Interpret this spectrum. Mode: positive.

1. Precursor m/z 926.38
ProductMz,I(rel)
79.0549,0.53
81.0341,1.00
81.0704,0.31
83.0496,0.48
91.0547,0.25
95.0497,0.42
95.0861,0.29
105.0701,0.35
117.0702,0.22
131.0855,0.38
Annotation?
Small ions: 131.0855 C10H11+, 117.0702 C9H9+, 105.0701 C8H9+, 95.0861 C7H11+, 95.0497 C6H7O+, 91.0547 C7H7+, 83.0496 C5H7O+, 81.0704 C6H9+, 81.0341 C5H5O+, 79.0549 C6H7+. Commonly read as 91.0547 (benzyl or tropylium), though other structures fit. No confident formula. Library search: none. tR 4.4 min.

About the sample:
Source: Homo sapiens
MS platform: Q Exactive
Method: Q Exactive
Material: feces
Dataset: AMG SeedGrant
Tags: fecal, American gut, uk gut
